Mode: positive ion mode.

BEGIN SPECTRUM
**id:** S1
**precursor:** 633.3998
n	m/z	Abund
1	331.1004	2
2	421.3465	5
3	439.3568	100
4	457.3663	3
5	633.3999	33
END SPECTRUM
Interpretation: Ion C36H57O9+, likely [M+H]+ of C36H56O9; structure open. tR 6.0 min.
Fragment ions: 421.3465 C30H45O+ | 439.3568 C30H47O2+ | 633.3999 C36H57O9+ (precursor)
Structure candidates for C36H56O9 [M+H]+, most likely first: CC1(CO)CCC2(C)CCC3(C)C(=CC(=O)C4C5(C)CCC(OC6OC(C(=O)O)C(O)C(O)C6O)C(C)(C)C5CCC43C)C2C1 (in silico) 15% | Cloversaponin I, CC1(C)CC(=O)C2(C)CCC3(C)C(=CCC4C5(C)CCC(OC6OC(C(=O)O)C(O)C(O)C6O)C(C)(CO)C5CCC43C)C2C1 4% | other 81%

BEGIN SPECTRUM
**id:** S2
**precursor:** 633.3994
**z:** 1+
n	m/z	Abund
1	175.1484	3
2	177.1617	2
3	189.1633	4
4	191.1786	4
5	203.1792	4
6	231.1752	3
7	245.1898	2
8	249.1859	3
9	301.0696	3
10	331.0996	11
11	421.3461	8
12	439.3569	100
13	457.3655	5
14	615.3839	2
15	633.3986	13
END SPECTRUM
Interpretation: Ion C36H57O9+, likely [M+H]+ of C36H56O9; structure open. tR 6.1 min.
Fragment ions: 203.1792 C15H23+ | 421.3461 C30H45O+ | 439.3569 C30H47O2+ | 633.3986 C36H57O9+ (precursor)
Structure candidates for C36H56O9 [M+H]+, most likely first: CC1(CO)CCC2(C)CCC3(C)C(=CC(=O)C4C5(C)CCC(OC6OC(C(=O)O)C(O)C(O)C6O)C(C)(C)C5CCC43C)C2C1 (in silico) 15% | Cloversaponin I, CC1(C)CC(=O)C2(C)CCC3(C)C(=CCC4C5(C)CCC(OC6OC(C(=O)O)C(O)C(O)C6O)C(C)(CO)C5CCC43C)C2C1 4% | other 81%

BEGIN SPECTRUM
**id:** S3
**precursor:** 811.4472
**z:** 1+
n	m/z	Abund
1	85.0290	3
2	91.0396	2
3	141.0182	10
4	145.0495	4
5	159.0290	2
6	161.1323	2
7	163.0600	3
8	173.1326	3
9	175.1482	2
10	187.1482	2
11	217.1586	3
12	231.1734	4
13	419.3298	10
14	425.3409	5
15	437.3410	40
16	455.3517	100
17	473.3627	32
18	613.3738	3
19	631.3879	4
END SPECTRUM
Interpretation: Ion C42H67O15+, likely [M+H]+ of C42H66O15; structure open. tR 6.1 min.
Fragment ions: 141.0182 C6H5O4+ | 425.3409 C29H45O2+ | 437.3410 C30H45O2+ | 455.3517 C30H47O3+ | 473.3627 C30H49O4+
Structure candidates for C42H66O15 [M+H]+, most likely first: Azukisaponin III, CC1(C(=O)O)CCC2(C)CCC3(C)C(=CCC4C5(C)CCC(OC6OC(C(=O)O)C(O)C(O)C6OC6OC(CO)C(O)C(O)C6O)C(C)(CO)C5CCC43C)C2C1 12% | other 88%

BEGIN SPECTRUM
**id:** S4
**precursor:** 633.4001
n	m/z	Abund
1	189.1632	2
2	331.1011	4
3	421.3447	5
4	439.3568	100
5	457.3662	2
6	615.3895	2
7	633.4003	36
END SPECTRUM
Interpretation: Ion C36H57O9+, likely [M+H]+ of C36H56O9; structure open. tR 6.1 min.
Fragment ions: 439.3568 C30H47O2+ | 633.4003 C36H57O9+ (precursor)
Structure candidates for C36H56O9 [M+H]+, most likely first: CC1(CO)CCC2(C)CCC3(C)C(=CC(=O)C4C5(C)CCC(OC6OC(C(=O)O)C(O)C(O)C6O)C(C)(C)C5CCC43C)C2C1 (in silico) 15% | Cloversaponin I, CC1(C)CC(=O)C2(C)CCC3(C)C(=CCC4C5(C)CCC(OC6OC(C(=O)O)C(O)C(O)C6O)C(C)(CO)C5CCC43C)C2C1 4% | other 81%

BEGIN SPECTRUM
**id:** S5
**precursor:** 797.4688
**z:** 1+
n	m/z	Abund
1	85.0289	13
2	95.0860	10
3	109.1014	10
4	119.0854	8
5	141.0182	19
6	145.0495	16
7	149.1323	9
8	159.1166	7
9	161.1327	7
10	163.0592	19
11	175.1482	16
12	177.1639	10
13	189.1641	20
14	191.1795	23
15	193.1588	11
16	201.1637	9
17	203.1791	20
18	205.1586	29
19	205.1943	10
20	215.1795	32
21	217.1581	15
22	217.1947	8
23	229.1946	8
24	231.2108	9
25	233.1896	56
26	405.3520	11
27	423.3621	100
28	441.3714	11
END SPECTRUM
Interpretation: [M+H]+ of C42H68O14; a weak lead is Soyasaponin III, CC1(C)CC(O)C2(C)CCC3(C)C(=CCC4C5(C)CCC(OC6OC(C(=O)O)C(O)C(O)C6OC6OC(CO)C(O)C(O)C6O)C(C)(CO)C5CCC43C)C2C1 or something close to it. tR 6.1 min.
Fragment ions: 85.0289 C4H5O2+ | 95.0860 C7H11+ | 109.1014 C8H13+ | 119.0854 C9H11+ | 141.0182 C6H5O4+ | 145.0495 C6H9O4+ | 149.1323 C11H17+ | 159.1166 C12H15+ | 161.1327 C12H17+ | 175.1482 C13H19+ | 177.1639 C13H21+ | 189.1641 C14H21+ | 191.1795 C14H23+ | 193.1588 C13H21O+ | 201.1637 C15H21+ | 203.1791 C15H23+ | 205.1586 C14H21O+ | 215.1795 C16H23+ | 217.1947 C16H25+ | 231.2108 C17H27+ | 233.1896 C16H25O+ | 405.3520 C30H45+ | 423.3621 C30H47O+

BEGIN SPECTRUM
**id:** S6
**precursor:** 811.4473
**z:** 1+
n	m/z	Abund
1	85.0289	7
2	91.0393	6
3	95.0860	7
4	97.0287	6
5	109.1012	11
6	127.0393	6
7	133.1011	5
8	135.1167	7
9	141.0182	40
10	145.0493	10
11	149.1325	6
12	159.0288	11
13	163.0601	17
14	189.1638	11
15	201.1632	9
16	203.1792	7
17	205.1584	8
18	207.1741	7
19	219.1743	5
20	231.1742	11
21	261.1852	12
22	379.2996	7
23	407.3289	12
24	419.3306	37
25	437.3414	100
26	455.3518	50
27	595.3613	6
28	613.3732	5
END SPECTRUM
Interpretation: Ion C42H67O15+, likely [M+H]+ of C42H66O15; structure open. tR 6.1 min.
Fragment ions: 85.0289 C4H5O2+ | 91.0393 C3H7O3+ | 95.0860 C7H11+ | 97.0287 C5H5O2+ | 109.1012 C8H13+ | 127.0393 C6H7O3+ | 133.1011 C10H13+ | 135.1167 C10H15+ | 141.0182 C6H5O4+ | 145.0493 C6H9O4+ | 149.1325 C11H17+ | 159.0288 C6H7O5+ | 163.0601 C6H11O5+ | 189.1638 C14H21+ | 203.1792 C15H23+ | 205.1584 C14H21O+ | 207.1741 C14H23O+ | 219.1743 C15H23O+ | 231.1742 C16H23O+ | 261.1852 C17H25O2+ | 379.2996 C27H39O+ | 419.3306 C30H43O+ | 437.3414 C30H45O2+ | 455.3518 C30H47O3+ | 613.3732 C36H53O8+
Structure candidates for C42H66O15 [M+H]+, most likely first: Azukisaponin III, CC1(C(=O)O)CCC2(C)CCC3(C)C(=CCC4C5(C)CCC(OC6OC(C(=O)O)C(O)C(O)C6OC6OC(CO)C(O)C(O)C6O)C(C)(CO)C5CCC43C)C2C1 12% | other 88%

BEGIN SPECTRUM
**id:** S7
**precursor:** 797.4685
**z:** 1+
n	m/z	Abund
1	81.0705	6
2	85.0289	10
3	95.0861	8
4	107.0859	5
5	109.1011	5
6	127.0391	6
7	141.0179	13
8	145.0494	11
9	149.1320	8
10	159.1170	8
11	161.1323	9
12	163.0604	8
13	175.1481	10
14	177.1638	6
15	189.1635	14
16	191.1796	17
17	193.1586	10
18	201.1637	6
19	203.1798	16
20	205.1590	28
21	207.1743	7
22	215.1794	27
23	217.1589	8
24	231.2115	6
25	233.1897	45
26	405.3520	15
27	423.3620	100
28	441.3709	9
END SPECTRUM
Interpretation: [M+H]+ of C42H68O14; a weak lead is Soyasaponin III, CC1(C)CC(O)C2(C)CCC3(C)C(=CCC4C5(C)CCC(OC6OC(C(=O)O)C(O)C(O)C6OC6OC(CO)C(O)C(O)C6O)C(C)(CO)C5CCC43C)C2C1 or something close to it. tR 6.1 min.
Fragment ions: 81.0705 C6H9+ | 85.0289 C4H5O2+ | 95.0861 C7H11+ | 107.0859 C8H11+ | 109.1011 C8H13+ | 127.0391 C6H7O3+ | 141.0179 C6H5O4+ | 145.0494 C6H9O4+ | 149.1320 C11H17+ | 159.1170 C12H15+ | 161.1323 C12H17+ | 163.0604 C6H11O5+ | 175.1481 C13H19+ | 177.1638 C13H21+ | 189.1635 C14H21+ | 191.1796 C14H23+ | 193.1586 C13H21O+ | 201.1637 C15H21+ | 203.1798 C15H23+ | 205.1590 C14H21O+ | 207.1743 C14H23O+ | 215.1794 C16H23+ | 217.1589 C15H21O+ | 231.2115 C17H27+ | 233.1897 C16H25O+ | 405.3520 C30H45+ | 423.3620 C30H47O+

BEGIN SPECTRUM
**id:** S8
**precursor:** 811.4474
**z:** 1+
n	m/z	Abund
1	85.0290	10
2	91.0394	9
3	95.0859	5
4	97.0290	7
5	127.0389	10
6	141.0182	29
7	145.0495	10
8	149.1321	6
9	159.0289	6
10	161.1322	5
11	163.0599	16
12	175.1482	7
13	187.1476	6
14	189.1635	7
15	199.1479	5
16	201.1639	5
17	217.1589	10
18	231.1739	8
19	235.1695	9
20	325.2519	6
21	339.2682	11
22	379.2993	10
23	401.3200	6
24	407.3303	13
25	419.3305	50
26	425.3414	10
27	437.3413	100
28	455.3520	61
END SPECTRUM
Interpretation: Ion C42H67O15+, likely [M+H]+ of C42H66O15; structure open. tR 6.2 min.
Fragment ions: 85.0290 C4H5O2+ | 91.0394 C3H7O3+ | 95.0859 C7H11+ | 97.0290 C5H5O2+ | 127.0389 C6H7O3+ | 141.0182 C6H5O4+ | 145.0495 C6H9O4+ | 149.1321 C11H17+ | 159.0289 C6H7O5+ | 161.1322 C12H17+ | 163.0599 C6H11O5+ | 175.1482 C13H19+ | 187.1476 C14H19+ | 189.1635 C14H21+ | 199.1479 C15H19+ | 201.1639 C15H21+ | 217.1589 C15H21O+ | 231.1739 C16H23O+ | 235.1695 C15H23O2+ | 339.2682 C24H35O+ | 379.2993 C27H39O+ | 401.3200 C30H41+ | 407.3303 C29H43O+ | 419.3305 C30H43O+ | 425.3414 C29H45O2+ | 437.3413 C30H45O2+ | 455.3520 C30H47O3+
Structure candidates for C42H66O15 [M+H]+, most likely first: Azukisaponin III, CC1(C(=O)O)CCC2(C)CCC3(C)C(=CCC4C5(C)CCC(OC6OC(C(=O)O)C(O)C(O)C6OC6OC(CO)C(O)C(O)C6O)C(C)(CO)C5CCC43C)C2C1 12% | other 88%

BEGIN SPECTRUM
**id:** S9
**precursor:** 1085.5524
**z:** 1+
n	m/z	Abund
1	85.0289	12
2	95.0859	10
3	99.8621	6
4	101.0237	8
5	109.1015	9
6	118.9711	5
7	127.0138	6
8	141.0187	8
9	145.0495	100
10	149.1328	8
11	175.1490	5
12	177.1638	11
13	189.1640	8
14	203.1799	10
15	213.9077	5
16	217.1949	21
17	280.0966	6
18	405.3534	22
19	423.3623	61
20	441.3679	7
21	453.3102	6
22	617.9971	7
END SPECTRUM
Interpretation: Ion C54H85O22+, likely [M+H]+ of C54H84O22; structure open. tR 6.2 min.
Fragment ions: 85.0289 C4H5O2+ | 95.0859 C7H11+ | 101.0237 C4H5O3+ | 109.1015 C8H13+ | 141.0187 C6H5O4+ | 145.0495 C6H9O4+ | 149.1328 C11H17+ | 175.1490 C13H19+ | 177.1638 C13H21+ | 189.1640 C14H21+ | 203.1799 C15H23+ | 217.1949 C16H25+ | 405.3534 C30H45+ | 423.3623 C30H47O+

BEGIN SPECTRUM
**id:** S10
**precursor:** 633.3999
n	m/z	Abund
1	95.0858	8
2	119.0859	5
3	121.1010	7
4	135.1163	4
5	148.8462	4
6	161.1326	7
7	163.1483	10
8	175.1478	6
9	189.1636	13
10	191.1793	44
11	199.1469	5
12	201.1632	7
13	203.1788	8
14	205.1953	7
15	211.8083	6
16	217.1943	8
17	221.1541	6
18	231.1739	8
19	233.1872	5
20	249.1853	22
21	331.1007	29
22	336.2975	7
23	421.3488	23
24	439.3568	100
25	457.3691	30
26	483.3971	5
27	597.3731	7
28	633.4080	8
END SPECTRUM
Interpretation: Ion C36H57O9+, likely [M+H]+ of C36H56O9; structure open. tR 6.2 min.
Fragment ions: 95.0858 C7H11+ | 119.0859 C9H11+ | 121.1010 C9H13+ | 135.1163 C10H15+ | 161.1326 C12H17+ | 163.1483 C12H19+ | 175.1478 C13H19+ | 189.1636 C14H21+ | 191.1793 C14H23+ | 205.1953 C15H25+ | 221.1541 C14H21O2+ | 231.1739 C16H23O+ | 249.1853 C16H25O2+ | 421.3488 C30H45O+ | 439.3568 C30H47O2+ | 457.3691 C30H49O3+ | 633.4080 C36H57O9+ (precursor)

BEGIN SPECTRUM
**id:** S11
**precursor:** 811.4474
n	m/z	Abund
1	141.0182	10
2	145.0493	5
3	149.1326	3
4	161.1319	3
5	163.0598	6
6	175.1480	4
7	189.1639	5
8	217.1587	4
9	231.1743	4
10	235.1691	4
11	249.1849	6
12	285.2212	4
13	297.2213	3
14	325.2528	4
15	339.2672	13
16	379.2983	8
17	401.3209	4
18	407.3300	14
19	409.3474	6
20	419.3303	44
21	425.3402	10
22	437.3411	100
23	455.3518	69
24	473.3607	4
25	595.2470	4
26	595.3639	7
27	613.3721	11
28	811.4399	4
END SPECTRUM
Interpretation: [M+H]+ of C42H66O15; a weak lead is CC1(C)CC(O)C2(C=O)CCC3(C)C(=CCC4C5(C)CCC(OC6OC(C(=O)O)C(O)C(O)C6OC6OC(CO)C(O)C(O)C6O)C(C)(CO)C5CCC43C)C2C1 or something close to it. tR 6.2 min.
Fragment ions: 141.0182 C6H5O4+ | 145.0493 C6H9O4+ | 163.0598 C6H11O5+ | 189.1639 C14H21+ | 217.1587 C15H21O+ | 231.1743 C16H23O+ | 235.1691 C15H23O2+ | 249.1849 C16H25O2+ | 285.2212 C20H29O+ | 401.3209 C30H41+ | 409.3474 C29H45O+ | 419.3303 C30H43O+ | 437.3411 C30H45O2+ | 455.3518 C30H47O3+ | 811.4399 C42H67O15+ (precursor)

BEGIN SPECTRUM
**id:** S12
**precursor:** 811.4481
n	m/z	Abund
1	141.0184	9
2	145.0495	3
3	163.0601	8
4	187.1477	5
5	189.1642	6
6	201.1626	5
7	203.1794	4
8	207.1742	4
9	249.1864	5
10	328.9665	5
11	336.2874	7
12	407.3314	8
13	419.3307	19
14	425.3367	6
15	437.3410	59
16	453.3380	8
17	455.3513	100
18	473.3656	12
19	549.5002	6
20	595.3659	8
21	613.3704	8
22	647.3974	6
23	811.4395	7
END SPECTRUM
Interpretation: [M+H]+ of C42H66O15; a weak lead is CC1(C)CC(O)C2(C=O)CCC3(C)C(=CCC4C5(C)CCC(OC6OC(C(=O)O)C(O)C(O)C6OC6OC(CO)C(O)C(O)C6O)C(C)(CO)C5CCC43C)C2C1 or something close to it. tR 6.2 min.
Fragment ions: 141.0184 C6H5O4+ | 163.0601 C6H11O5+ | 187.1477 C14H19+ | 189.1642 C14H21+ | 203.1794 C15H23+ | 249.1864 C16H25O2+ | 407.3314 C29H43O+ | 419.3307 C30H43O+ | 437.3410 C30H45O2+ | 453.3380 C30H45O3+ | 455.3513 C30H47O3+ | 473.3656 C30H49O4+ | 647.3974 C40H55O7+

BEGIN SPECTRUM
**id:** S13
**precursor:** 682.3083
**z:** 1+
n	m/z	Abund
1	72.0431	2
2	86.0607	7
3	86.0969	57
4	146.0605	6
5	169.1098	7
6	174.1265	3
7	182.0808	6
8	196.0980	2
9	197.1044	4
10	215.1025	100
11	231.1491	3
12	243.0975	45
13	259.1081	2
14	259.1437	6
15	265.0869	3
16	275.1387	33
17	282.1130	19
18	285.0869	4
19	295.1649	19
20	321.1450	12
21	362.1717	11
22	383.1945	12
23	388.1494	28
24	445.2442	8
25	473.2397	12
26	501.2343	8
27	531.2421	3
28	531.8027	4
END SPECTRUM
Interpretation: Best ion formula, uncertain: C33H48NO14+. This ion alone may not settle the call. tR 6.2 min.

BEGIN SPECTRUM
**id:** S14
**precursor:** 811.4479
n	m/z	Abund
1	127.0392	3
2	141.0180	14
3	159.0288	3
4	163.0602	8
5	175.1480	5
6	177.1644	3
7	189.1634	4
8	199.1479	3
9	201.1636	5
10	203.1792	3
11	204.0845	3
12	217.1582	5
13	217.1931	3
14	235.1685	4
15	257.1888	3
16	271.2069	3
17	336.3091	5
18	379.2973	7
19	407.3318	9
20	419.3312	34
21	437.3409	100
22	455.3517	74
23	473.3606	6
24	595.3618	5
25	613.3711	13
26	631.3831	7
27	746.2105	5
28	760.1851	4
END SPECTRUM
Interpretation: [M+H]+ of C42H66O15; a weak lead is CC1(C)CC(O)C2(C=O)CCC3(C)C(=CCC4C5(C)CCC(OC6OC(C(=O)O)C(O)C(O)C6OC6OC(CO)C(O)C(O)C6O)C(C)(CO)C5CCC43C)C2C1 or something close to it. tR 6.3 min.
Fragment ions: 141.0180 C6H5O4+ | 163.0602 C6H11O5+ | 175.1480 C13H19+ | 201.1636 C15H21+ | 217.1582 C15H21O+ | 407.3318 C29H43O+ | 419.3312 C30H43O+ | 437.3409 C30H45O2+ | 455.3517 C30H47O3+ | 631.3831 C36H55O9+

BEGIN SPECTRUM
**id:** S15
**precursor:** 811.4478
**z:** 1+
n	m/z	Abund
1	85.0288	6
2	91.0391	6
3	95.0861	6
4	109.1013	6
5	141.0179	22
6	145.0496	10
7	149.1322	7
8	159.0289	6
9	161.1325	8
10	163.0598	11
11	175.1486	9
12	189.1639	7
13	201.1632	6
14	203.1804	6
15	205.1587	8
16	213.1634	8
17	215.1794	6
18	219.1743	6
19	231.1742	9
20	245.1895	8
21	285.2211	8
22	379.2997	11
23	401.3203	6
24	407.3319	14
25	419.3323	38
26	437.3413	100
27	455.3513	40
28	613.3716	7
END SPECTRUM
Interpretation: Ion C42H67O15+, likely [M+H]+ of C42H66O15; structure open. tR 6.3 min.
Fragment ions: 85.0288 C4H5O2+ | 91.0391 C3H7O3+ | 95.0861 C7H11+ | 109.1013 C8H13+ | 141.0179 C6H5O4+ | 145.0496 C6H9O4+ | 149.1322 C11H17+ | 159.0289 C6H7O5+ | 161.1325 C12H17+ | 163.0598 C6H11O5+ | 175.1486 C13H19+ | 189.1639 C14H21+ | 203.1804 C15H23+ | 205.1587 C14H21O+ | 213.1634 C16H21+ | 215.1794 C16H23+ | 219.1743 C15H23O+ | 231.1742 C16H23O+ | 285.2211 C20H29O+ | 379.2997 C27H39O+ | 401.3203 C30H41+ | 407.3319 C29H43O+ | 419.3323 C30H43O+ | 437.3413 C30H45O2+ | 455.3513 C30H47O3+
Structure candidates for C42H66O15 [M+H]+, most likely first: Azukisaponin III, CC1(C(=O)O)CCC2(C)CCC3(C)C(=CCC4C5(C)CCC(OC6OC(C(=O)O)C(O)C(O)C6OC6OC(CO)C(O)C(O)C6O)C(C)(CO)C5CCC43C)C2C1 12% | other 88%

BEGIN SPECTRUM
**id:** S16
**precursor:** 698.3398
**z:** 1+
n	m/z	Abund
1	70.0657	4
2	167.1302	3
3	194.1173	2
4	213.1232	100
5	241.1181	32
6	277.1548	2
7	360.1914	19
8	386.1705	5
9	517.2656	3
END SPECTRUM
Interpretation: Formula candidates: C38H49N3NaO8+, score 0.32. tR 6.3 min.

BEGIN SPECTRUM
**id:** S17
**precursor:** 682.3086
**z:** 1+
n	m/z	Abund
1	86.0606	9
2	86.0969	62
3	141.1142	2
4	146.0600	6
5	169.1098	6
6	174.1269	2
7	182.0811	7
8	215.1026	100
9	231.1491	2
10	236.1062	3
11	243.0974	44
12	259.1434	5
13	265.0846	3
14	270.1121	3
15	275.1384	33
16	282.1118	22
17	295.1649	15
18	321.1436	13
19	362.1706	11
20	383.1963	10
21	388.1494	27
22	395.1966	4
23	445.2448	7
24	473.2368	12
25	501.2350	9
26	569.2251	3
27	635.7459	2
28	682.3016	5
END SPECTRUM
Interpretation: Best ion formula, uncertain: C33H48NO14+. This ion alone may not settle the call. tR 6.3 min.

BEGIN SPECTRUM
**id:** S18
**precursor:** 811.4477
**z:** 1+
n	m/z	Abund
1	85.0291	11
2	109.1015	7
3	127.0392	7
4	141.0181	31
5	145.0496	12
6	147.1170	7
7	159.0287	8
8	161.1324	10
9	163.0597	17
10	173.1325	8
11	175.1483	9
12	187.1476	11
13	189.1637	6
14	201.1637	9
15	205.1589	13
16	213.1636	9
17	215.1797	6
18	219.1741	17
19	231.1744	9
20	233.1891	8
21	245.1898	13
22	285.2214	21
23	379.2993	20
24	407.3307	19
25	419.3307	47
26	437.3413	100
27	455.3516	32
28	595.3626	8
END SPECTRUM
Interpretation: Ion C42H67O15+, likely [M+H]+ of C42H66O15; structure open. tR 6.3 min.
Fragment ions: 85.0291 C4H5O2+ | 109.1015 C8H13+ | 127.0392 C6H7O3+ | 141.0181 C6H5O4+ | 145.0496 C6H9O4+ | 147.1170 C11H15+ | 159.0287 C6H7O5+ | 161.1324 C12H17+ | 163.0597 C6H11O5+ | 173.1325 C13H17+ | 175.1483 C13H19+ | 187.1476 C14H19+ | 189.1637 C14H21+ | 201.1637 C15H21+ | 205.1589 C14H21O+ | 213.1636 C16H21+ | 215.1797 C16H23+ | 219.1741 C15H23O+ | 231.1744 C16H23O+ | 245.1898 C17H25O+ | 285.2214 C20H29O+ | 379.2993 C27H39O+ | 407.3307 C29H43O+ | 419.3307 C30H43O+ | 437.3413 C30H45O2+ | 455.3516 C30H47O3+
Structure candidates for C42H66O15 [M+H]+, most likely first: Azukisaponin III, CC1(C(=O)O)CCC2(C)CCC3(C)C(=CCC4C5(C)CCC(OC6OC(C(=O)O)C(O)C(O)C6OC6OC(CO)C(O)C(O)C6O)C(C)(CO)C5CCC43C)C2C1 12% | other 88%

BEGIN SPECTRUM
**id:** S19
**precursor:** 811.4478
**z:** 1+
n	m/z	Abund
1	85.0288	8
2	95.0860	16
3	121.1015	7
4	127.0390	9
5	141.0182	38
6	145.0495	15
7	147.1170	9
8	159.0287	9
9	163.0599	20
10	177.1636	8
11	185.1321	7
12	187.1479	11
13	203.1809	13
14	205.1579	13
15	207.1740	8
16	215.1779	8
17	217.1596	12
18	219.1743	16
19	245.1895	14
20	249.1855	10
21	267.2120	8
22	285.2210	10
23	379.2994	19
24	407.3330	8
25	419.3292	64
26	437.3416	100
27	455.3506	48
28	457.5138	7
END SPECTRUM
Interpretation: Ion C42H67O15+, likely [M+H]+ of C42H66O15; structure open. tR 6.3 min.
Fragment ions: 85.0288 C4H5O2+ | 95.0860 C7H11+ | 121.1015 C9H13+ | 127.0390 C6H7O3+ | 141.0182 C6H5O4+ | 145.0495 C6H9O4+ | 147.1170 C11H15+ | 159.0287 C6H7O5+ | 163.0599 C6H11O5+ | 177.1636 C13H21+ | 185.1321 C14H17+ | 187.1479 C14H19+ | 207.1740 C14H23O+ | 217.1596 C15H21O+ | 219.1743 C15H23O+ | 249.1855 C16H25O2+ | 267.2120 C20H27+ | 285.2210 C20H29O+ | 379.2994 C27H39O+ | 407.3330 C29H43O+ | 437.3416 C30H45O2+
Structure candidates for C42H66O15 [M+H]+, most likely first: Azukisaponin III, CC1(C(=O)O)CCC2(C)CCC3(C)C(=CCC4C5(C)CCC(OC6OC(C(=O)O)C(O)C(O)C6OC6OC(CO)C(O)C(O)C6O)C(C)(CO)C5CCC43C)C2C1 12% | other 88%

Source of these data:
Source: Styphnolobium japonicum
MS platform: Orbitrap Fusion
This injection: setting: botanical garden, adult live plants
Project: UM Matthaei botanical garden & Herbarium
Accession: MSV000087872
